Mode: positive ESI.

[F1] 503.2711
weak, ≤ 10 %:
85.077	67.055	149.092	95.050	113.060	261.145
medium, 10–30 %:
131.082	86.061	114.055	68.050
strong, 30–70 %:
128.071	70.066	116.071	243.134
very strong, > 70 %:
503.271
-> Small ions: 149.092 C5H13N2O3+, 131.082 C5H11N2O2+, 128.071 C6H10NO2+, 116.071 C5H10NO2+, 114.055 C5H8NO2+, 95.050 C6H7O+. Elutes at 1.8 min.

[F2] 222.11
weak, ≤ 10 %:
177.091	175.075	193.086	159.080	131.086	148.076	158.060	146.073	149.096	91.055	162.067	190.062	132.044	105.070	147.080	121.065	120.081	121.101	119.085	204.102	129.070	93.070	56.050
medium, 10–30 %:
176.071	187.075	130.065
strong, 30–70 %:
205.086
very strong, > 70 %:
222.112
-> Small ions: 148.076 C9H10NO+. Elutes at 1.8 min.

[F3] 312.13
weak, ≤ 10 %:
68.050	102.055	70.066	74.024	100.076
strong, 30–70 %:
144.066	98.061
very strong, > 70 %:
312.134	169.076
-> Small ions: 144.066 C6H10NO3+, 98.061 C5H8NO+. Elutes at 1.9 min.

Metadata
Species: Penicillium brevicompactum
MS platform: Q Exactive Plus
Preparation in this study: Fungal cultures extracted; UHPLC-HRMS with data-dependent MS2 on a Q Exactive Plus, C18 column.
Method: UHPLC-HRMS ddMS2 C18 Q Exactive Plus
Dataset: environmental fungi dataset 01
Tags: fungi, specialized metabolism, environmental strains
